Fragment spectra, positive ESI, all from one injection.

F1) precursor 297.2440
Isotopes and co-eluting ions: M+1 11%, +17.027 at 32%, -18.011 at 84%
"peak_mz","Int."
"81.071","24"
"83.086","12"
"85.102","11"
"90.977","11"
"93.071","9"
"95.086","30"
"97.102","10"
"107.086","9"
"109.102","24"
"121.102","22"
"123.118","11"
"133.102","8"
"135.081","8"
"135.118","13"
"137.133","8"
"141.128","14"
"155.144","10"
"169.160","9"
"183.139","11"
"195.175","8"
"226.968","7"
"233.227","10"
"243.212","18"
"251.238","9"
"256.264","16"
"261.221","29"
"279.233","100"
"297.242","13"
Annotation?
Ion formula C18H33O3+; adduct and structure open. Estimated probability 1.00. Retention 14.1 min. Collision energy 25.
Peak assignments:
- m/z 81.071 C6H9+
- m/z 83.086 C6H11+
- m/z 85.102 C6H13+
- m/z 93.071 C7H9+
- m/z 95.086 C7H11+
- m/z 97.102 C7H13+
- m/z 107.086 C8H11+
- m/z 109.102 C8H13+
- m/z 121.102 C9H13+
- m/z 123.118 C9H15+
- m/z 133.102 C10H13+
- m/z 135.081 C9H11O+
- m/z 135.118 C10H15+
- m/z 137.133 C10H17+
- m/z 141.128 C9H17O+
- m/z 155.144 C10H19O+
- m/z 169.160 C11H21O+
- m/z 183.139 C11H19O2+
- m/z 243.212 C18H27+
- m/z 297.242 C18H33O3+ precursor

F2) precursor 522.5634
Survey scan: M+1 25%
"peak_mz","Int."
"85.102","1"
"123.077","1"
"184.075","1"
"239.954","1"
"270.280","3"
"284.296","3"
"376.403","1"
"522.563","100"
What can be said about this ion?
Best ion formula, uncertain: C35H72NO+. A better scan would help confirm this. Retention 13.9 min. Collision energy 25.

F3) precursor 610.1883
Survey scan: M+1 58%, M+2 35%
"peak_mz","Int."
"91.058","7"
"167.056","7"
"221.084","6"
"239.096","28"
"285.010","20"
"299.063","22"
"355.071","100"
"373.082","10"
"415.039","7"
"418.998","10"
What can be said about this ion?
Likely siloxane background ion. Estimated probability 0.95. Retention 14.0 min. Collision energy 25.

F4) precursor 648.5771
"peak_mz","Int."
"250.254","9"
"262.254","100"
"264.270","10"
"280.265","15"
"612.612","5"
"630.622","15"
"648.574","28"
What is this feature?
Best ion formula, uncertain: C39H79NNaO2S+. Another ion of the same compound would help confirm this. The spectrum may be mixed. Retention 14.0 min. Collision energy 25.

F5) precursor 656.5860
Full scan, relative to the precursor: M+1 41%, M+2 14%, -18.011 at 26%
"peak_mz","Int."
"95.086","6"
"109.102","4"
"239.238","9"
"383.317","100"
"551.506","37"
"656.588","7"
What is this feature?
Ion formula C39H78NO6+; adduct and structure open. Retention 14.0 min. Collision energy 25.

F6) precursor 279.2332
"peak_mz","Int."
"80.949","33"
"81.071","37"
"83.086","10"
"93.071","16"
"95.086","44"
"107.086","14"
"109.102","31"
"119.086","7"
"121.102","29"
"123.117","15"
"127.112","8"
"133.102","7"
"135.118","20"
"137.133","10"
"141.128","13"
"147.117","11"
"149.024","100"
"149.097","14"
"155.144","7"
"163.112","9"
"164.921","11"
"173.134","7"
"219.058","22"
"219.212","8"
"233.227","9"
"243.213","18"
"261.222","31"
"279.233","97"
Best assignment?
Ion formula C18H31O2+; adduct and structure open. Likely class: Fatty Acyls. Estimated probability 1.00. Retention 14.1 min. Collision energy 25.
Peak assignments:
- m/z 81.071 C6H9+
- m/z 83.086 C6H11+
- m/z 93.071 C7H9+
- m/z 95.086 C7H11+
- m/z 107.086 C8H11+
- m/z 109.102 C8H13+
- m/z 119.086 C9H11+
- m/z 121.102 C9H13+
- m/z 123.117 C9H15+
- m/z 127.112 C8H15O+
- m/z 133.102 C10H13+
- m/z 135.118 C10H15+
- m/z 137.133 C10H17+
- m/z 141.128 C9H17O+
- m/z 147.117 C11H15+
- m/z 149.097 C10H13O+
- m/z 155.144 C10H19O+
- m/z 163.112 C11H15O+
- m/z 243.213 C18H27+
- m/z 279.233 C18H31O2+ precursor

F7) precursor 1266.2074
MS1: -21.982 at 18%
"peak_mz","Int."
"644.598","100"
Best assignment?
Ion formula C80H158N2NaO6+; adduct and structure open. Another ion of the same compound would help confirm this. Much of the strong signal is not assigned to this ion. Retention 13.9 min. Collision energy 25.

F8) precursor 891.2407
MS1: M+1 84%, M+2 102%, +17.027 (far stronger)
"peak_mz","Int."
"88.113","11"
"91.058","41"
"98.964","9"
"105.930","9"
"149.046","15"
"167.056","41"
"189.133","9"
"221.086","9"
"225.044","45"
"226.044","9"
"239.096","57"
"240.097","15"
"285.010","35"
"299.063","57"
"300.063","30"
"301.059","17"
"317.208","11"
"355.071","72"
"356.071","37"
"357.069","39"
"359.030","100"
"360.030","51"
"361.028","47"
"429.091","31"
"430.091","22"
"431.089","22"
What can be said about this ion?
Likely siloxane background ion. Estimated probability 0.95. Retention 13.9 min. Collision energy 25.

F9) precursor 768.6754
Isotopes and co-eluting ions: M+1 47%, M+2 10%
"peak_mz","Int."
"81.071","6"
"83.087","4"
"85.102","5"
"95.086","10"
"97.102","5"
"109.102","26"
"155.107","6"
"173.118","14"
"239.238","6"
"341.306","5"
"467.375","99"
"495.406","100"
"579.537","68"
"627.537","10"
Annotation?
Ion formula C46H90NO7+; adduct and structure open. Retention 14.0 min. Collision energy 25.

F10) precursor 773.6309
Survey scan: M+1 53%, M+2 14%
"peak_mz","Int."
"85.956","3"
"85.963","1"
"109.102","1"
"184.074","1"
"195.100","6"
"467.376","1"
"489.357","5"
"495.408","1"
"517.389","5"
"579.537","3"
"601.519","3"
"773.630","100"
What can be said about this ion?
C46H86NaO7+; most likely C46H86O7 as [M+Na]+. No structure assigned. Likely class: Glycerolipids. Estimated probability 0.79. Retention 14.0 min. Collision energy 25.
Peak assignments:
- m/z 109.102 C8H13+
- m/z 184.074 C9H12O4+•
- m/z 195.100 C9H16NaO3+
- m/z 489.357 C28H50NaO5+
- m/z 517.389 C30H54NaO5+
- m/z 579.537 C35H72NaO4+
- m/z 601.519 C37H70NaO4+
- m/z 773.630 C46H86NaO7+ precursor

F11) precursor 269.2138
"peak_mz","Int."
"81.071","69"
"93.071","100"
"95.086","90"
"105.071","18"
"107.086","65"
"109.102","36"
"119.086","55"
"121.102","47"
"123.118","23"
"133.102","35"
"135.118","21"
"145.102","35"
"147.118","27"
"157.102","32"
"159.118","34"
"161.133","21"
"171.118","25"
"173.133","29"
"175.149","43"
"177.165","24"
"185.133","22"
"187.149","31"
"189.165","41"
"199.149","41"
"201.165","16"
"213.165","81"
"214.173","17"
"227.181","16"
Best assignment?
Best ion formula, uncertain: C16H29O3+. Estimated probability 0.79. The spectrum may be mixed. Retention 14.0 min. Collision energy 25.
Peak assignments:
- m/z 81.071 C6H9+
- m/z 93.071 C7H9+
- m/z 95.086 C7H11+
- m/z 105.071 C8H9+
- m/z 107.086 C8H11+
- m/z 109.102 C8H13+
- m/z 119.086 C9H11+
- m/z 121.102 C9H13+
- m/z 123.118 C9H15+
- m/z 133.102 C10H13+
- m/z 135.118 C10H15+
- m/z 145.102 C11H13+
- m/z 147.118 C11H15+
- m/z 171.118 C13H15+
- m/z 173.133 C13H17+
- m/z 175.149 C13H19+
- m/z 177.165 C13H21+
- m/z 185.133 C14H17+
- m/z 187.149 C14H19+
- m/z 189.165 C14H21+
- m/z 199.149 C15H19+
- m/z 201.165 C15H21+
- m/z 214.173 C16H22+•

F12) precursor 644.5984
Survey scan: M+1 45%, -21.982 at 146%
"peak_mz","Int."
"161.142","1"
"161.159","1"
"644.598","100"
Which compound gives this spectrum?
Tentatively the lipid Cer 40:1;O2 (C40H79NO3, [M+Na]+). Another ion of the same compound would help confirm this. Estimated probability 0.51. Retention 13.9 min. Collision energy 25.

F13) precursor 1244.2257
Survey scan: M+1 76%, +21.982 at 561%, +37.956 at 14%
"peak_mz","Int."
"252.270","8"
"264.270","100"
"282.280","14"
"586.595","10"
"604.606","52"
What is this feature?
Ion formula C80H159N2O6+; adduct and structure open. Retention 13.9 min. Collision energy 25.

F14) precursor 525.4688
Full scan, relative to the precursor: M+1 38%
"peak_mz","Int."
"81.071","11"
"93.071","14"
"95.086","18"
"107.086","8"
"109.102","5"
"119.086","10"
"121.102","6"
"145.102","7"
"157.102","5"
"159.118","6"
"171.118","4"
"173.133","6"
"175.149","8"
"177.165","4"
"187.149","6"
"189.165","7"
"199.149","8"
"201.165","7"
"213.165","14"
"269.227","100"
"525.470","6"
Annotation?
Ion formula C36H61O2+; adduct and structure open. Retention 14.1 min. Collision energy 25.

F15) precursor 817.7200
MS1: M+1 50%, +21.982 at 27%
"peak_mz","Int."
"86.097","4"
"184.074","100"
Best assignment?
C47H98N2O6P+; most likely C47H97N2O6P as [M+H]+. No structure assigned. Likely class: Sphingolipids. Estimated probability 0.89. Retention 14.0 min. Collision energy 25.
Peak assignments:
- m/z 86.097 C5H12N+
- m/z 184.074 C5H15NO4P+

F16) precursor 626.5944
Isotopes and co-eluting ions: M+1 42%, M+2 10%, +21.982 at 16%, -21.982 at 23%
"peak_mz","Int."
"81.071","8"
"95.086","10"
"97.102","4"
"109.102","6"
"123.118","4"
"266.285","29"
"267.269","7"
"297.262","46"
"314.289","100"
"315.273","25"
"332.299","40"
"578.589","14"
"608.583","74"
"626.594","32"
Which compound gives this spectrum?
C39H80NO2S+; most likely C39H79NO2S as [M+H]+. No structure assigned. Retention 14.0 min. Collision energy 25.

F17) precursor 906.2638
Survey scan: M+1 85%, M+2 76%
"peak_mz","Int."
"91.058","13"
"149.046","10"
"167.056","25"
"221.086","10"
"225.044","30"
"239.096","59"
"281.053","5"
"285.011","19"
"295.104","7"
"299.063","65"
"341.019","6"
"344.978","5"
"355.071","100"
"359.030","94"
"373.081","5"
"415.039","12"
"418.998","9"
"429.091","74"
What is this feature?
Likely siloxane background ion. Estimated probability 0.95. Retention 14.0 min. Collision energy 25.

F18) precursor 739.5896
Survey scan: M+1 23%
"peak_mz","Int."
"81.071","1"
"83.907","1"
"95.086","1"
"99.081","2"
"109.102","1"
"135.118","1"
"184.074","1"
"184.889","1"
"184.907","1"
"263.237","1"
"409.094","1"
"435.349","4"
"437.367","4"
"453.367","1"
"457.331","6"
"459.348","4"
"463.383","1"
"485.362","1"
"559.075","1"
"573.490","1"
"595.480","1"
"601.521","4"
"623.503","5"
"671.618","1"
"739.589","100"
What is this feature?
Best ion formula, uncertain: C45H80NaO6+. Retention 14.1 min. Collision energy 25.
Peak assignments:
- m/z 81.071 C6H9+
- m/z 95.086 C7H11+
- m/z 99.081 C6H11O+
- m/z 109.102 C8H13+
- m/z 135.118 C10H15+
- m/z 184.074 C9H12O4+•
- m/z 263.237 C16H32NaO+
- m/z 435.349 C25H48NaO4+
- m/z 437.367 C27H49O4+
- m/z 457.331 C27H46NaO4+
- m/z 459.348 C27H48NaO4+
- m/z 463.383 C29H51O4+
- m/z 601.521 C37H70NaO4+
- m/z 739.589 C45H80NaO6+ precursor

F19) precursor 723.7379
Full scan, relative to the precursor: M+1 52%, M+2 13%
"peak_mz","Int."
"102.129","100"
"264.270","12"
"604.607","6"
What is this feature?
Fragments with one fitting formula: 102.129 C6H16N+. Candidate ion formulas, none certain: C46H95N2O3+, score 0.77. If right, neutral C46H94N2O3, [M+H]+. Retention 13.9 min. Collision energy 25.

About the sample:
Mass spectrometer: Thermo Q Exactive Plus Orbitrap
Run type: pooled QC
Method: positive mode, reversed phase C18
Run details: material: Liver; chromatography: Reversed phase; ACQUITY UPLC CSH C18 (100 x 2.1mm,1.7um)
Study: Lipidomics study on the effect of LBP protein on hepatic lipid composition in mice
